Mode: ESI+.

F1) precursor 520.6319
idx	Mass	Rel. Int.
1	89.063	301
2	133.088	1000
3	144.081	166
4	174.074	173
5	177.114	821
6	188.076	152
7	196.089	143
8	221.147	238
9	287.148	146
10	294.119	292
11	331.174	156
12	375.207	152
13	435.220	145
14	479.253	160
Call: By mass alone: 144.081 C10H10N+. Retention 3.2 min.

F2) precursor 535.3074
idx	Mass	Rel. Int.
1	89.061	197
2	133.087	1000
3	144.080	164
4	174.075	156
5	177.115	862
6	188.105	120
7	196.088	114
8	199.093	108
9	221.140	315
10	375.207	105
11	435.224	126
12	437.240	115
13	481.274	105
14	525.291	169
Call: Neutral losses: 3 H2O to 481.274. By mass alone: 133.087 C6H13O3+. Retention 3.2 min.

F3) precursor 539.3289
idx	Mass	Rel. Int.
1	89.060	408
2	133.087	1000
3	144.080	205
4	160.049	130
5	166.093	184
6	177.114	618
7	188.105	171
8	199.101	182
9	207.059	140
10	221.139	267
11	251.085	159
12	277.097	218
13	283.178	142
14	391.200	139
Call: By mass alone: 144.080 C10H10N+, 133.087 C6H13O3+, 89.060 C4H9O2+. Retention 3.2 min.

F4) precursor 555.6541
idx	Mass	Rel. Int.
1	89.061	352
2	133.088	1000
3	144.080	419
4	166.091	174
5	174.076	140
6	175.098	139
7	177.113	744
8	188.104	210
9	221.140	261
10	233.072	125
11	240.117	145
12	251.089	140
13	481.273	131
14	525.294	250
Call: By mass alone: 144.080 C10H10N+, 89.061 C4H9O2+. Retention 3.3 min.

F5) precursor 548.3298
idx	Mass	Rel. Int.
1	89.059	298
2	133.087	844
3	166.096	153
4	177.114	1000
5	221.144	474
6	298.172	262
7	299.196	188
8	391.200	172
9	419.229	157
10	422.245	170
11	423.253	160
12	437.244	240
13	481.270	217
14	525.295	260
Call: By mass alone: 133.087 C6H13O3+, 89.059 C4H9O2+. Retention 3.3 min.

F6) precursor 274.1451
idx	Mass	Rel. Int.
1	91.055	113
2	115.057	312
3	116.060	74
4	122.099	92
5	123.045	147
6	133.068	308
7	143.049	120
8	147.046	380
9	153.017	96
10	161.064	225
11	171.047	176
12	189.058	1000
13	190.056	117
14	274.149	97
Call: Tentative composition C16H20NO3+. A better scan would help confirm this. Much of the strong signal is not assigned to this ion. Retention 3.3 min.

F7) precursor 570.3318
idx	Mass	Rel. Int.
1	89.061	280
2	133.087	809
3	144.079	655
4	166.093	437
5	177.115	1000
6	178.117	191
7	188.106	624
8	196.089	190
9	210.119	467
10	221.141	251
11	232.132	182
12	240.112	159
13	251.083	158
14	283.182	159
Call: By mass alone: 133.087 C6H13O3+, 89.061 C4H9O2+. Retention 3.3 min.

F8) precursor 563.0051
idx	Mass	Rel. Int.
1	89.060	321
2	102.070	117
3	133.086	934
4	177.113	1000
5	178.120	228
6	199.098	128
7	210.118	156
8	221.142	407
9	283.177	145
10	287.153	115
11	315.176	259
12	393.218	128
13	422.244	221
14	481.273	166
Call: By mass alone: 133.086 C6H13O3+, 89.060 C4H9O2+. Retention 3.3 min.

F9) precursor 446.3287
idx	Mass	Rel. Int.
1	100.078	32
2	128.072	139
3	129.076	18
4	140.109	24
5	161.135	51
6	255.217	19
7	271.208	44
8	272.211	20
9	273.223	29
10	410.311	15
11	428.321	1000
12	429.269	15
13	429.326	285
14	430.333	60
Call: Composition C27H44NO4+; not identified further. A better scan would help confirm this. Retention 3.3 min.

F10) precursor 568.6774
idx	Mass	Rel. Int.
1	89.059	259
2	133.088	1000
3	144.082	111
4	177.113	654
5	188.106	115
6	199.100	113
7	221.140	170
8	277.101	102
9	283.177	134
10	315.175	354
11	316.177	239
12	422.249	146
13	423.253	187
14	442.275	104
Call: By mass alone: 89.059 C4H9O2+. Retention 3.3 min.

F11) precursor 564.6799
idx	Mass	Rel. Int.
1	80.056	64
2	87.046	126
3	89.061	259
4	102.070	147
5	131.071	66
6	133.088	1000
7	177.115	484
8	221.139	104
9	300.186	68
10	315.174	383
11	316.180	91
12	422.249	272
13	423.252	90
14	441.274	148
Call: By mass alone: 131.071 C6H11O3+, 89.061 C4H9O2+. Retention 3.3 min.

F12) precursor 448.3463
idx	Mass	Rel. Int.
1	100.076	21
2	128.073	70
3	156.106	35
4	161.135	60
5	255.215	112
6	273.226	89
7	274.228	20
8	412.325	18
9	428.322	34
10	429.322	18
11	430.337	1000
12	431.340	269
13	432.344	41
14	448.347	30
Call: Composition C27H46NO4+; not identified further. A better scan would help confirm this. Retention 3.4 min.

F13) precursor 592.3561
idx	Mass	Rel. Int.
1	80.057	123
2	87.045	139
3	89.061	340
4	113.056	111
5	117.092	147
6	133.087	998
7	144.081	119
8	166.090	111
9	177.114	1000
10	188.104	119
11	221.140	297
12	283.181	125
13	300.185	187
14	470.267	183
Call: By mass alone: 144.081 C10H10N+, 117.092 C6H13O2+, 87.045 C4H7O2+. Retention 3.4 min.

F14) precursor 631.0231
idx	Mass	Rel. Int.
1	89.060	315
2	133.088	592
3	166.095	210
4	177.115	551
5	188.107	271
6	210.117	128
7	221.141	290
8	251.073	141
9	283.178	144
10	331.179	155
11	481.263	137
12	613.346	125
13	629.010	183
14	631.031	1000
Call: By mass alone: 89.060 C4H9O2+. Retention 3.4 min.

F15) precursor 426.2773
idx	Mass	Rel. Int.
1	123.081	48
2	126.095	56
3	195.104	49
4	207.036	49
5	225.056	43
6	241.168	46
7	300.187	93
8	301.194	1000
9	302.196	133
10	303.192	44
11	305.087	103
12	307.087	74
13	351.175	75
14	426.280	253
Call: Tentative composition C25H36N3O3+. A better scan would help confirm this. (p = 0.75). Retention 3.4 min.
Peaks:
- m/z 123.081 C8H11O+
- m/z 225.056 C14H9O3+
- m/z 301.194 C23H25+ (loss of C2H11N3O3)
- m/z 426.280 C25H36N3O3+ (precursor)

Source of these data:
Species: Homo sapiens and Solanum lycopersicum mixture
MS platform: maXis
This injection: material: mixture of human serum (NIST SRM 1950), human fecal extracts and tomato seedling extract; serum percent: 20; extract: 70/30 methanol/water, SPE Oasis HLB
Project: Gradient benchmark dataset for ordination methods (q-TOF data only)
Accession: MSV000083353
